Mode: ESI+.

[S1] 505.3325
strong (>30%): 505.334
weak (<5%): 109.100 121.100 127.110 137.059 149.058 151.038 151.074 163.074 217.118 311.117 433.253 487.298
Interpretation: The ion is C24H50NaO9+. Another ion of the same compound would help confirm this. Observed at 8.6 min.

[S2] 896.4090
strong (>30%): 155.070 [C8H11O3+]
medium (5-30%): 69.033 [C4H5O+] 87.043 [C4H7O2+] 173.081 [C8H13O4+] 241.105 [C12H17O5+] 259.115
weak (<5%): 191.090 [C8H15O5+]
Interpretation: Likely CC(O)CC(=O)OC(C)CC(=O)OC(C)CC(=O)OC(C)CC(=O)OC(C)CC(=O)OC(C)CC(=O)OC(C)CC(=O)OC(C)CC(=O)OC(C)CC(=O)OC(C)CC(=O)O (C40H62O21, [M+NH4]+). Likely class: Carboxylic acids and derivatives. Observed at 8.8 min.
Structure candidates for C40H62O21 [M+NH4]+, most likely first: 71% CC(O)CC(=O)OC(C)CC(=O)OC(C)CC(=O)OC(C)CC(=O)OC(C)CC(=O)OC(C)CC(=O)OC(C)CC(=O)OC(C)CC(=O)OC(C)CC(=O)OC(C)CC(=O)O; 29% something else

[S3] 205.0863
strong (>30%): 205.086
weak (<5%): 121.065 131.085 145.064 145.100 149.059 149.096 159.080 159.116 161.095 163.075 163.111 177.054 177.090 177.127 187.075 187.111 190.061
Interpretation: Mass differences fit H2O to 187.075, CO to 177.090, C2H2O to 163.075, CH2O2 to 159.080. Small ions: 149.096 C10H13O+, 145.100 C11H13+, 131.085 C10H11+, 121.065 C8H9O+. No formula scored well. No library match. Observed at 6.8 min.

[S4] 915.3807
strong (>30%): 281.098 [C12H18NaO6+] 295.114 [C13H20NaO6+] 367.135 [C16H24NaO8+] 381.151 [C17H26NaO8+] 453.171 [C20H30NaO10+] 467.187 [C21H32NaO10+] 485.196 [C21H34NaO11+] 539.208 [C24H36NaO12+] 553.223 [C25H38NaO12+]
medium (5-30%): 195.062 [C8H12NaO4+] 299.110 [C12H20NaO7+] 385.144 399.162 [C17H28NaO9+] 471.183 [C20H32NaO11+] 557.221 [C26H37O13+] 571.232 [C25H40NaO13+] 639.260 [C29H44NaO14+] 657.272
Interpretation: C41H64NaO21+; most likely C41H64O21 as [M+Na]+. No structure assigned. Observed at 9.0 min.

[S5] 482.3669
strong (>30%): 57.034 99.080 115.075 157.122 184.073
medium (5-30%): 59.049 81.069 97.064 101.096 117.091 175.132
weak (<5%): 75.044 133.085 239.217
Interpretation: Small ions: 157.122 C9H17O2+, 117.091 C6H13O2+, 115.075 C6H11O2+, 101.096 C6H13O+, 99.080 C6H11O+, 81.069 C6H9+, 59.049 C3H7O+. No formula scored well. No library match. Observed at 8.8 min.

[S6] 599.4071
strong (>30%): 501.439 [C32H57N2O2+ (H2O4S lost)]
medium (5-30%): 100.075 [C5H10NO+] 519.448
weak (<5%): 137.058 209.077 397.455
Interpretation: C32H59N2O6S+; most likely C32H58N2O6S as [M+H]+. No structure assigned. This scan alone may not settle the call. Observed at 6.7 min.
Structure candidates for C32H58N2O6S [M+H]+, most likely first: 10% CC(=O)NCCCNC1CCC2(C)C(C1)CC(O)C1C2CCC2(C)C(C(C)CCC(OS(=O)(=O)O)C(C)C)CCC12 (in silico); 90% something else

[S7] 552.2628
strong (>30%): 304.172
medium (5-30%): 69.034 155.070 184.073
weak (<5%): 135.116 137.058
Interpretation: The ion is C24H42NO13+. Another ion of the same compound would help confirm this. Observed at 7.1 min.

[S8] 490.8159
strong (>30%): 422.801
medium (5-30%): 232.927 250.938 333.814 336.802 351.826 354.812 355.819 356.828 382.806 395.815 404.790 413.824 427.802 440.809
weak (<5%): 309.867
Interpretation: Reads as inorganic or metal-containing ion. Observed at 13.9 min.

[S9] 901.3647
strong (>30%): 281.099 [C12H18NaO6+] 367.135 [C16H24NaO8+] 453.172 [C20H30NaO10+] 471.182 [C20H32NaO11+] 539.208 [C24H36NaO12+]
medium (5-30%): 195.062 [C8H12NaO4+] 282.102 299.109 [C12H20NaO7+] 368.139 385.146 [C16H26NaO9+] 454.175 472.184 540.211 557.218 [C24H38NaO13+] 625.244 [C28H42NaO14+] 643.255 711.281 901.361 [precursor]
Interpretation: Likely CC(O)CC(=O)OC(C)CC(=O)OC(C)CC(=O)OC(C)CC(=O)OC(C)CC(=O)OC(C)CC(=O)OC(C)CC(=O)OC(C)CC(=O)OC(C)CC(=O)OC(C)CC(=O)O (C40H62O21, [M+Na]+). Likely class: Carboxylic acids and derivatives. Observed at 8.8 min.
Structure candidates for C40H62O21 [M+Na]+, most likely first: 76% CC(O)CC(=O)OC(C)CC(=O)OC(C)CC(=O)OC(C)CC(=O)OC(C)CC(=O)OC(C)CC(=O)OC(C)CC(=O)OC(C)CC(=O)OC(C)CC(=O)OC(C)CC(=O)O; 24% something else

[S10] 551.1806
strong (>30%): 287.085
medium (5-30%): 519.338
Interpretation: Candidate ion formulas, none certain: C30H32O8P+, score 0.20. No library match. Observed at 7.7 min.

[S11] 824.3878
strong (>30%): 69.033 [C4H5O+] 155.069 [C8H11O3+]
medium (5-30%): 83.049 [C5H7O+] 87.043 [C4H7O2+] 87.910 91.871 156.915 161.963 169.085 [C9H13O3+] 173.080 [C8H13O4+] 229.195 [C17H25+] 230.278 241.104 271.911 402.133 475.475 481.447 773.836
Interpretation: C37H62NO19+; most likely C37H58O19 as [M+NH4]+. No structure assigned. Observed at 8.8 min.
Structure candidates for C37H58O19 [M+NH4]+, most likely first: 10% COC(=O)CC(C)OC(=O)CC(C)OC(=O)CC(C)OC(=O)CC(C)OC(=O)CC(C)OC(=O)CC(C)OC(=O)CC(C)OC(=O)CC(C)OC(=O)CC(C)O (in silico); 90% something else

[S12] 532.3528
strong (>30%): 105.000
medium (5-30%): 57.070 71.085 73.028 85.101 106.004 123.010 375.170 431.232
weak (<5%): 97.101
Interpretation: Small ions: 85.101 C6H13+, 73.028 C3H5O2+, 71.085 C5H11+. No formula scored well. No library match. Observed at 12.2 min.

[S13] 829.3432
strong (>30%): 281.098 [C12H18NaO6+] 295.114 [C13H20NaO6+] 367.134 [C16H24NaO8+] 381.150 [C17H26NaO8+] 399.161 [C17H28NaO9+] 453.171 [C20H30NaO10+] 467.187 [C21H32NaO10+] 485.197 [C21H34NaO11+] 553.222 [C25H38NaO12+] 829.337 [precursor]
medium (5-30%): 195.062 [C8H12NaO4+] 299.109 [C12H20NaO7+] 313.124 [C13H22NaO7+] 385.144 471.181 [C20H32NaO11+] 539.207 [C24H36NaO12+] 571.234 [C25H40NaO13+] 639.260
Interpretation: Ion formula probably C37H58NaO19+. Observed at 8.8 min.

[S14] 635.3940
strong (>30%): 635.394 [precursor]
medium (5-30%): 563.373 [C27H56NaO10+ (C3H4O2 lost)] 564.377
Interpretation: Ion formula probably C30H60NaO12+. Observed at 8.3 min.
Structure candidates for C30H60O12 [M+Na]+, most likely first: 16% CCCCCCCCCOCCOCCOCCOCCOCCOCCOCCOCCOCCOCCC(=O)O (in silico); 84% something else

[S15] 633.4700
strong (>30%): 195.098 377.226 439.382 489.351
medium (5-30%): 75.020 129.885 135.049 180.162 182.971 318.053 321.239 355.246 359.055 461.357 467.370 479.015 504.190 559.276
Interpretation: Ion formula probably C36H66NaO7+. Observed at 13.0 min.

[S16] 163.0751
strong (>30%): 163.074 [precursor]
medium (5-30%): 135.043 [C8H7O2+ (C2H4 lost)] 135.080 [C9H11O+ (CO lost)] 139.982 145.064 [C10H9O+ (H2O lost)] 146.047
weak (<5%): 80.984 93.069 [C7H9+ (C3H2O2 lost)] 93.869 105.033 [C7H5O+ (C3H6O lost)] 107.049 [C7H7O+ (C3H4O lost)] 107.085 [C8H11+ (C2O2 lost)] 116.966 117.069 [C9H9+ (CH2O2 lost)] 121.064 [C8H9O+ (C2H2O lost)] 121.101 135.116 145.101
Interpretation: The ion is C10H11O2+. Observed at 15.9 min.

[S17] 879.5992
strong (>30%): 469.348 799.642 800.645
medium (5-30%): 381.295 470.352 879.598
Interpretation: Ion formula probably C44H88NaO15+. Another ion of the same compound would help confirm this. Much of the strong signal is not assigned to this ion. Observed at 11.2 min.

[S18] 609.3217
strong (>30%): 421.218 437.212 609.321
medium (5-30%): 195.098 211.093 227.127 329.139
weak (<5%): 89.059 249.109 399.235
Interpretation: Small ions: 89.059 C4H9O2+. No formula scored well. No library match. Observed at 8.9 min.

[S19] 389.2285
strong (>30%): 389.227 [precursor]
medium (5-30%): 89.059
weak (<5%): 69.070 [C5H9+] 83.085 [C6H11+] 95.085 [C7H11+] 97.101 [C7H13+] 109.101 [C8H13+] 111.116 [C8H15+] 121.101 [C9H13+] 123.117 [C9H15+] 133.086 343.131 353.247 361.142 371.127 371.221 371.259 384.000
Interpretation: Ion formula probably C21H34NaO5+. Observed at 8.9 min.

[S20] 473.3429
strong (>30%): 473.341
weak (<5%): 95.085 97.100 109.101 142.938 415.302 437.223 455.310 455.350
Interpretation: The ion is C24H50NaO7+. Another ion of the same compound would help confirm this. Observed at 9.7 min.

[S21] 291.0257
strong (>30%): 187.009 291.026 [precursor]
medium (5-30%): 100.075 [C5H10NO+] 158.978 159.986 [C3H7NNaOS2+] 227.082 [C8H16N2NaO2S+ (S2 lost)]
weak (<5%): 127.006 155.037 273.184
Interpretation: Ion formula probably C8H16N2NaO2S3+. Observed at 6.7 min.

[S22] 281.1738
strong (>30%): 203.142 [C14H19O+ (C2H6O3 lost)] 281.174 [precursor]
medium (5-30%): 95.049 [C6H7O+] 159.116 [C12H15+] 185.132 [C14H17+ (C2H8O4 lost)] 221.153 [C14H21O2+ (C2H4O2 lost)] 231.137 [C15H19O2+ (CH6O2 lost)] 235.168 [C15H23O2+ (CH2O2 lost)] 249.055 249.148 [C15H21O3+ (CH4O lost)] 253.085 253.122 263.069 263.108 263.162
weak (<5%): 235.074 239.070 239.107
Interpretation: C16H25O4+; most likely C16H24O4 as [M+H]+. No structure assigned. Observed at 6.7 min.

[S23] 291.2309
strong (>30%): 273.184 291.230 [precursor]
medium (5-30%): 95.085 [C7H11+] 107.085 [C8H11+] 109.100 [C8H13+] 121.101 [C9H13+] 135.116 [C10H15+] 191.142 [C13H19O+] 231.173 [C16H23O+ (C3H8O lost)] 233.153 [C15H21O2+ (C4H10 lost)] 245.134 245.189 [C17H25O+ (C2H6O lost)] 249.128 263.068 263.105 263.142 273.127 273.220 [C19H29O+ (H2O lost)]
Interpretation: Ion formula probably C19H31O2+. Observed at 9.0 min.
Structure candidates for C19H30O2 [M+H]+, most likely first: 35% androst-5-en-3beta,17beta-diol, CC12CCC(O)CC1=CCC1C2CCC2(C)C(O)CCC12; 15% 4-Androstenediol, CC12CCC(O)C=C1CCC1C2CCC2(C)C(O)CCC12; 50% something else

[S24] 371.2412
strong (>30%): 97.101 [C7H13+] 109.101 [C8H13+] 125.096 [C8H13O+] 127.111 [C8H15O+] 189.111 [C9H17O4+]
medium (5-30%): 57.070 [C4H9+] 81.069 [C6H9+] 83.085 [C6H11+] 89.059 [C4H9O2+] 107.085 [C8H11+] 143.106 [C8H15O2+] 153.090 [C9H13O2+] 171.101 [C9H15O3+] 227.126 [C12H19O4+] 252.182 343.131 353.246 359.996
Interpretation: C20H35O6+; most likely C20H34O6 as [M+H]+. No structure assigned. Observed at 8.9 min.

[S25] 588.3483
strong (>30%): 588.348 [precursor]
medium (5-30%): 278.135 [C13H21NNaO4+] 333.203 [C18H30NaO4+] 530.306 [C28H45NNaO7+ (C3H6O lost)]
weak (<5%): 101.060 [C5H9O2+] 133.085 275.160 [C15H24NaO3+]
Interpretation: Ion formula probably C31H51NNaO8+. Observed at 8.6 min.

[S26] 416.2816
strong (>30%): 126.021 [C2H8NO3S+]
medium (5-30%): 81.069 [C6H9+] 83.085 [C6H11+] 95.085 [C7H11+] 97.101 [C7H13+] 109.101 [C8H13+] 123.116 [C9H15+] 137.132 [C10H17+] 208.063 [C7H14NO4S+] 273.257 [C20H33+] 278.141 [C12H24NO4S+] 290.141 [C13H24NO4S+] 291.267 [C20H35O+] 416.281 [precursor]
weak (<5%): 69.069 [C5H9+] 111.116 [C8H15+] 249.257 [C18H33+] 264.126 [C11H22NO4S+]
Interpretation: Tentatively the lipid FA 20:2 amide of taurine (C22H41NO4S, [M+H]+). Observed at 7.2 min.

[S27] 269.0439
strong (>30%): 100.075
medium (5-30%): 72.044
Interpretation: Small ions: 100.075 C5H10NO+, 72.044 C3H6NO+. No formula scored well. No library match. Observed at 6.7 min.

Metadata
Source given for the study: environmental samples
Acquired on: LTQ Orbitrap Elite
Latitude and longitude as deposited: 32.54 N, 117.12 W
Setting: coastal air
Method: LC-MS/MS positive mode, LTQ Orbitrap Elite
Material: aerosol
Site: Border Field
Title: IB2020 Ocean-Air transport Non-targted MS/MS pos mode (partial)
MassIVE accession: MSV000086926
